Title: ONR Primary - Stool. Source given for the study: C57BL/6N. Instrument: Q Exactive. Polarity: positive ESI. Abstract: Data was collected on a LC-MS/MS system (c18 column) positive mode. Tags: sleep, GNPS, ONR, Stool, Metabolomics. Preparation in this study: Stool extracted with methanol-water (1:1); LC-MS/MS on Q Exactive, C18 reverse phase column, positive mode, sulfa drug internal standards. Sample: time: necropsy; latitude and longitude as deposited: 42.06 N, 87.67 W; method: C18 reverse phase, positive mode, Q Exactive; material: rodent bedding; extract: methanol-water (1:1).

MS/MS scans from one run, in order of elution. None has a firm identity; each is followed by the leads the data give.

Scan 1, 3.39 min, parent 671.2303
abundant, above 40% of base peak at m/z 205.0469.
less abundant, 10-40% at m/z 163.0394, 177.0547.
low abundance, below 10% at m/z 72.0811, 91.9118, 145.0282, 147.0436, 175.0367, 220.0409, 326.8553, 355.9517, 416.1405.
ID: Tentative composition C32H40NaO14+.
Fragment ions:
145.0282 = C9H5O2+
147.0436 = C9H7O2+
163.0394 = C9H7O3+
175.0367 = C8H8NaO3+
177.0547 = C10H9O3+
205.0469 = C9H10NaO4+

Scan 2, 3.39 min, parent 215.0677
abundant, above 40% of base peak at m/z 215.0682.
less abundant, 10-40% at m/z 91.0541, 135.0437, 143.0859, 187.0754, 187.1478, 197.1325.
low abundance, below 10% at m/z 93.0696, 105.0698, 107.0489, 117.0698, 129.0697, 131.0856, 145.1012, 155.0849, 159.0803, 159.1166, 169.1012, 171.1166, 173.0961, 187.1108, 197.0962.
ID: Tentative composition C11H12NaO3+.
Fragment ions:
91.0541 = C7H7+ loss of C4H5NaO3
93.0696 = C7H9+ loss of C4H3NaO3
105.0698 = C8H9+ loss of C3H3NaO3
107.0489 = C7H7O+ loss of C4H5NaO2
117.0698 = C9H9+ loss of C2H3NaO3
129.0697 = C10H9+ loss of CH3NaO3
131.0856 = C10H11+ loss of CHNaO3
135.0437 = C8H7O2+ loss of C3H5NaO
215.0682 = C11H12NaO3+ (precursor)

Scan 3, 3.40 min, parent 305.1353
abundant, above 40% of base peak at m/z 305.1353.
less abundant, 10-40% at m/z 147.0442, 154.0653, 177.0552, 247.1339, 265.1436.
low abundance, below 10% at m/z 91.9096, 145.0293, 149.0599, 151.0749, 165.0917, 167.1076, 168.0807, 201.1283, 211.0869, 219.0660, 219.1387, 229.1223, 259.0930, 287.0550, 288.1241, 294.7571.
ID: Tentative composition C15H22NaO5+. Another ion of the same compound would help confirm this.
Fragment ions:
145.0293 = C9H5O2+ loss of C6H17NaO3
147.0442 = C9H7O2+ loss of C6H15NaO3
149.0599 = C9H9O2+ loss of C6H13NaO3
151.0749 = C9H11O2+ loss of C6H11NaO3
165.0917 = C10H13O2+ loss of C5H9NaO3
177.0552 = C10H9O3+ loss of C5H13NaO2
219.1387 = C14H19O2+ loss of CH3NaO3
229.1223 = C15H17O2+ loss of H5NaO3
259.0930 = C13H16NaO4+ loss of C2H6O
265.1436 = C15H21O4+ loss of HNaO
305.1353 = C15H22NaO5+ (precursor)

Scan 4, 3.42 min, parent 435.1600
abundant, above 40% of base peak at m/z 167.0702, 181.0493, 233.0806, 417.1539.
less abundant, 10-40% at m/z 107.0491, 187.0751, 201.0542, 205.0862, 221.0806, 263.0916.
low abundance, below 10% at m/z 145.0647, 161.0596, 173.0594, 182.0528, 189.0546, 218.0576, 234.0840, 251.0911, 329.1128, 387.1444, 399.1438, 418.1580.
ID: Tentative formulas, best first: C17H27N2O11+, score 0.63. The first would be C17H26N2O11 as [M+H]+. If C17H27N2O11+: peaks explained: 263.0916 C14H15O5+, 251.0911 C13H15O5+, 233.0806 C13H13O4+, 221.0806 C12H13O4+, 205.0862 C12H13O3+, 201.0542 C12H9O3+, 189.0546 C11H9O3+, 187.0751 C12H11O2+, 181.0493 C9H9O4+, 173.0594 C11H9O2+, 167.0702 C9H11O3+, 161.0596 C10H9O2+, 145.0647 C10H9O+, 107.0491 C7H7O+.

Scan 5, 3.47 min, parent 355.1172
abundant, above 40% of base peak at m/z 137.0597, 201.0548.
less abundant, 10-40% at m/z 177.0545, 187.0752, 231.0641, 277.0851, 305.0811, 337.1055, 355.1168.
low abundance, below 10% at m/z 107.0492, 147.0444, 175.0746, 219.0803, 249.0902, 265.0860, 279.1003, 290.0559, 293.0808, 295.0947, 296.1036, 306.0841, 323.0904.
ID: Ion C20H19O6+, likely [M+H]+ of C20H18O6; structure open.
Fragment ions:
107.0492 = C7H7O+
137.0597 = C8H9O2+
147.0444 = C9H7O2+
175.0746 = C11H11O2+ loss of C9H8O4
177.0545 = C10H9O3+ loss of C10H10O3
187.0752 = C12H11O2+ loss of C8H8O4
201.0548 = C12H9O3+ loss of C8H10O3
219.0803 = C16H11O+ loss of C4H8O5
231.0641 = C13H11O4+ loss of C7H8O2
249.0902 = C17H13O2+ loss of C3H6O4
265.0860 = C17H13O3+ loss of C3H6O3
277.0851 = C18H13O3+ loss of C2H6O3
293.0808 = C18H13O4+ loss of C2H6O2
305.0811 = C19H13O4+ loss of CH6O2
323.0904 = C19H15O5+ loss of CH4O
355.1168 = C20H19O6+ (precursor)

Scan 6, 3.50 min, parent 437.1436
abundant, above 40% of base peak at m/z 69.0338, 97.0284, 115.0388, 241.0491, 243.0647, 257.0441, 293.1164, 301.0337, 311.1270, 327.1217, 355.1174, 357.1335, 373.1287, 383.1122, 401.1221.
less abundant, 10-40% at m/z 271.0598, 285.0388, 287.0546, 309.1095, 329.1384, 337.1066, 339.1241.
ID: Ion C21H25O10+, likely [M+H]+ of C21H24O10; structure open.
Fragment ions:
69.0338 = C4H5O+
97.0284 = C5H5O2+
115.0388 = C5H7O3+
241.0491 = C14H9O4+ loss of C7H16O6
243.0647 = C14H11O4+ loss of C7H14O6
257.0441 = C14H9O5+ loss of C7H16O5
271.0598 = C15H11O5+ loss of C6H14O5
287.0546 = C15H11O6+ loss of C6H14O4
293.1164 = C19H17O3+ loss of C2H8O7
311.1270 = C19H19O4+ loss of C2H6O6
327.1217 = C19H19O5+ loss of C2H6O5
329.1384 = C19H21O5+ loss of C2H4O5
337.1066 = C20H17O5+ loss of CH8O5
355.1174 = C20H19O6+ loss of CH6O4
357.1335 = C20H21O6+ loss of CH4O4
373.1287 = C20H21O7+ loss of CH2O2 + H2O
383.1122 = C21H19O7+ loss of 3 H2O
401.1221 = C21H21O8+ loss of 2 H2O

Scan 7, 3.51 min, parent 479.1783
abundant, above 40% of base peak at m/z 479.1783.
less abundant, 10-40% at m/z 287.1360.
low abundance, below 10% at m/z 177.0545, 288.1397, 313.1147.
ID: Ion C24H28N2NaO7+, likely [M+Na]+ of C24H28N2O7; structure open.
Fragment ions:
287.1360 = C14H20N2NaO3+ loss of C10H8O4
313.1147 = C15H18N2NaO4+ loss of C9H10O3
479.1783 = C24H28N2NaO7+ (precursor)

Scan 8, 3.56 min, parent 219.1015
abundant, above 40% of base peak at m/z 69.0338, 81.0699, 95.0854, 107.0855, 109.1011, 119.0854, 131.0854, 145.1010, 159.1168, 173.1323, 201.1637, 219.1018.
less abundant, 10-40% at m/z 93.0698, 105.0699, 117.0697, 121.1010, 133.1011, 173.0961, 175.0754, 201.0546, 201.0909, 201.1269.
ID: The ion is C13H15O3+.
Fragment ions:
69.0338 = C4H5O+ loss of C9H10O2
81.0699 = C6H9+ loss of C7H6O3
93.0698 = C7H9+ loss of C6H6O3
95.0854 = C7H11+ loss of C6H4O3
105.0699 = C8H9+ loss of C5H6O3
107.0855 = C8H11+ loss of C5H4O3
117.0697 = C9H9+ loss of C4H6O3
119.0854 = C9H11+ loss of C4H4O3
121.1010 = C9H13+ loss of C4H2O3
131.0854 = C10H11+ loss of C3H4O3
133.1011 = C10H13+ loss of C3H2O3
145.1010 = C11H13+ loss of C2H2O3
173.0961 = C12H13O+ loss of CH2O2
175.0754 = C11H11O2+ loss of C2H4O
201.0909 = C13H13O2+ loss of H2O
219.1018 = C13H15O3+ (precursor)

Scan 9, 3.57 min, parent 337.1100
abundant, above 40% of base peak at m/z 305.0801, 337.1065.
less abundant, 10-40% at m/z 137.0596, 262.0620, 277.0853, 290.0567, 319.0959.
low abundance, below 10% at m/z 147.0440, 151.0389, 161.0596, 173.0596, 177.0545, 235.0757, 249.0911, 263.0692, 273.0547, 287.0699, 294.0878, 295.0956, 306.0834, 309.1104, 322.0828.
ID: Probably not a sample metabolite as such: calcium adduct ion, CaC17H19N3O2+.

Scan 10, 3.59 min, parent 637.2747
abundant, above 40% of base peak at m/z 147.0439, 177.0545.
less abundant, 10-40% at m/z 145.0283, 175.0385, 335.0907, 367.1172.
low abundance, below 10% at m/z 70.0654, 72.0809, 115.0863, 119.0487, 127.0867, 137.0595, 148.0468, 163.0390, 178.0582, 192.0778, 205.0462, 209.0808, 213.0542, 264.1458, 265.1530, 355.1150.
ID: By mass alone: 115.0863 C5H11N2O+, 70.0654 C4H8N+.

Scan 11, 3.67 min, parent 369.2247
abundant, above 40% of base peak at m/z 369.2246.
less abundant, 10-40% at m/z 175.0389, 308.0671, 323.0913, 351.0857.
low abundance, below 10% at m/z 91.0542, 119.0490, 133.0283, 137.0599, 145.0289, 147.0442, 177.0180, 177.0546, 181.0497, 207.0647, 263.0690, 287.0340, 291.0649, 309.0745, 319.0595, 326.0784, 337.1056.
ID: Tentative composition C18H34NaO6+. Another ion of the same compound would help confirm this.

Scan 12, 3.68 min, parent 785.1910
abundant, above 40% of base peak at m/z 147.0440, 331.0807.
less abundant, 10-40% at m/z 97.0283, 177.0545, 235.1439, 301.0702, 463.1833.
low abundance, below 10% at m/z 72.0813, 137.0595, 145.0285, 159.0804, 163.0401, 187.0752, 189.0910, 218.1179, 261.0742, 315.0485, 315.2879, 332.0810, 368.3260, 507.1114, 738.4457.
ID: Ion C37H37O19+, likely [M+H]+ of C37H36O19; structure open.
Fragment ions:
97.0283 = C5H5O2+
137.0595 = C8H9O2+
147.0440 = C9H7O2+
177.0545 = C10H9O3+
301.0702 = C16H13O6+
331.0807 = C17H15O7+

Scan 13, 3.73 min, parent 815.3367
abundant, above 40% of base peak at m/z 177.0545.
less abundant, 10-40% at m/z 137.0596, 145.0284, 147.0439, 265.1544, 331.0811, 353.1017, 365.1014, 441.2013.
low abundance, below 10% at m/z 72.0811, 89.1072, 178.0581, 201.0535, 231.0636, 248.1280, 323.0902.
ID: By mass alone: 89.1072 C4H13N2+, 72.0811 C4H10N+.

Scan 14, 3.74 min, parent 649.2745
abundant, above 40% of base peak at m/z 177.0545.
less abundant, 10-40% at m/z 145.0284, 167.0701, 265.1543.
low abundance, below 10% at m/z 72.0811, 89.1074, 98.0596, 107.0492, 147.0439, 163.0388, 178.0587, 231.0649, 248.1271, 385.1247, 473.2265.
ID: Ion C35H41N2O10+, likely [M+H]+ of C35H40N2O10; structure open.
Fragment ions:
72.0811 = C4H10N+
89.1074 = C4H13N2+
107.0492 = C7H7O+
145.0284 = C9H5O2+
163.0388 = C9H7O3+
167.0701 = C9H11O3+
177.0545 = C10H9O3+
231.0649 = C13H11O4+
248.1271 = C14H18NO3+
265.1543 = C14H21N2O3+
473.2265 = C25H33N2O7+ loss of C10H8O3

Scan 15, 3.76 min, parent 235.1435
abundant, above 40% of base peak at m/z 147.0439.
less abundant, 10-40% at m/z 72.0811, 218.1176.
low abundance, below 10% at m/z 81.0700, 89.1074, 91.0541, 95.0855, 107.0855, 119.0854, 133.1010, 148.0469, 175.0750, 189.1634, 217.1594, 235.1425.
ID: Likely Coumaroyl putrescin, NCCCCNC(=O)C=Cc1ccc(O)cc1 or a close isomer (C13H18N2O2, [M+H]+). Likely class: Cinnamic acids and derivatives.
Fragment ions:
72.0811 = C4H10N+ loss of C9H9NO2
89.1074 = C4H13N2+ loss of C9H6O2
95.0855 = C7H11+ loss of C6H8N2O2
133.1010 = C10H13+ loss of C3H6N2O2
147.0439 = C9H7O2+ loss of C4H12N2
218.1176 = C13H16NO2+ loss of NH3
235.1425 = C13H19N2O2+ (precursor)
Candidates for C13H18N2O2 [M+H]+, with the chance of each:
Coumaroyl putrescin, NCCCCNC(=O)C=Cc1ccc(O)cc1, p=0.43
not listed, p=0.57

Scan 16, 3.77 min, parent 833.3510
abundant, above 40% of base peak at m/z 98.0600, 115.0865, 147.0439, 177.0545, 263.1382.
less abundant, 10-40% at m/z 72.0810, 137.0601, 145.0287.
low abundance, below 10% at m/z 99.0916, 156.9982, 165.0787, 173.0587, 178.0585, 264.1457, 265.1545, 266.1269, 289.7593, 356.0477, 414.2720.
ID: By mass alone: 137.0601 C8H9O2+, 115.0865 C5H11N2O+, 99.0916 C5H11N2+, 98.0600 C5H8NO+, 72.0810 C4H10N+.

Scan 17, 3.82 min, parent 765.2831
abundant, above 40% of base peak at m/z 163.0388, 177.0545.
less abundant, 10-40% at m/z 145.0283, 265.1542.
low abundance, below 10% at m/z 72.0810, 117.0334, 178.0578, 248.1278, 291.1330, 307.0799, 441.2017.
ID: Ion C39H45N2O14+, likely [M+H]+ of C39H44N2O14; structure open. Likely class: Cinnamic acids and derivatives.
Fragment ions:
145.0283 = C9H5O2+
163.0388 = C9H7O3+
177.0545 = C10H9O3+
265.1542 = C14H21N2O3+
441.2017 = C24H29N2O6+

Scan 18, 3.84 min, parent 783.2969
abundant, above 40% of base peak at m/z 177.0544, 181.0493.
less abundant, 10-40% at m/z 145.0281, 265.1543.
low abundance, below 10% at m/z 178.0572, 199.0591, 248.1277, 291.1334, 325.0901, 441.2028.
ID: Tentative composition C39H47N2O15+. Another ion of the same compound would help confirm this.
Fragment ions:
145.0281 = C9H5O2+
177.0544 = C10H9O3+
181.0493 = C9H9O4+
199.0591 = C9H11O5+
248.1277 = C14H18NO3+
265.1543 = C14H21N2O3+
441.2028 = C24H29N2O6+

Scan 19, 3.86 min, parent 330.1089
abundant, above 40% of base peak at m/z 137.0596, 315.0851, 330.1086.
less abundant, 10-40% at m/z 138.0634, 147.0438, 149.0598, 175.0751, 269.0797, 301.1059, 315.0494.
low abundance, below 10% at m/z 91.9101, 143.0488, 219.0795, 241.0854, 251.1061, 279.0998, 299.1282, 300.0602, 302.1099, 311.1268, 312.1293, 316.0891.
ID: Tentative formulas, best first: C16H16N3O5+, score 0.12.

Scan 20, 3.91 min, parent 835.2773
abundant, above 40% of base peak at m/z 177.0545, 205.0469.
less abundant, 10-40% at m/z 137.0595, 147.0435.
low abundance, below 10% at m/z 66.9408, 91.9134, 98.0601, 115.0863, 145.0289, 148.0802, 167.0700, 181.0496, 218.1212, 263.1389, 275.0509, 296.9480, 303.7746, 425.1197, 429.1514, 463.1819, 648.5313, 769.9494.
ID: By mass alone: 115.0863 C5H11N2O+, 98.0601 C5H8NO+.

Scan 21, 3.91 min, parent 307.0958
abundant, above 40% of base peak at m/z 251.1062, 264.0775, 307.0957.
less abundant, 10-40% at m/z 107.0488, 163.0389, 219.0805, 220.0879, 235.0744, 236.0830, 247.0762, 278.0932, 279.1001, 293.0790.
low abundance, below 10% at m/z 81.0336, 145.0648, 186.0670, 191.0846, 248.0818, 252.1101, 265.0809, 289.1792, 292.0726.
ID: Ion C19H15O4+, likely [M+H]+ of C19H14O4; structure open.
Fragment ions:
81.0336 = C5H5O+
107.0488 = C7H7O+
145.0648 = C10H9O+ loss of C9H6O3
163.0389 = C9H7O3+ loss of C10H8O
191.0846 = C15H11+ loss of C4H4O4
219.0805 = C16H11O+ loss of C3H4O3
220.0879 = C16H12O+•
235.0744 = C16H11O2+ loss of C3H4O2
236.0830 = C16H12O2+•
247.0762 = C17H11O2+ loss of C2H4O2
251.1062 = C17H15O2+ loss of C2O2
264.0775 = C17H12O3+•
278.0932 = C18H14O3+•
307.0957 = C19H15O4+ (precursor)

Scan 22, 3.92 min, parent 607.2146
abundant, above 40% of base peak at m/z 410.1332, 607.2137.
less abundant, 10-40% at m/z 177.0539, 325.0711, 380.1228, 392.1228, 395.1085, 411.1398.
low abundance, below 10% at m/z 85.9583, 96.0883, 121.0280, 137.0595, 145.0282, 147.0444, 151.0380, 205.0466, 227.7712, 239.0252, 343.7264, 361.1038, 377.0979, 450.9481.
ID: Ion C31H36NaO11+, likely [M+Na]+ of C31H36O11; structure open. Likely class: 2-arylbenzofuran flavonoids.
Fragment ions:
121.0280 = C7H5O2+
137.0595 = C8H9O2+
145.0282 = C9H5O2+
147.0444 = C9H7O2+
151.0380 = C8H7O3+
177.0539 = C10H9O3+
205.0466 = C9H10NaO4+
325.0711 = C18H13O6+
361.1038 = C20H18NaO5+
377.0979 = C20H18NaO6+
380.1228 = C20H21NaO6+•
392.1228 = C21H21NaO6+•
395.1085 = C20H20NaO7+
410.1332 = C21H23NaO7+•
411.1398 = C21H24NaO7+ loss of C10H12O4
607.2137 = C31H36NaO11+ (precursor)
Candidates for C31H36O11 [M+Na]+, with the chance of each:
buddlenol B, COc1cc(C(O)C(CO)Oc2c(OC)cc(C3Oc4c(OC)cc(C=CCO)cc4C3CO)cc2OC)ccc1O, p=0.47
not listed, p=0.53
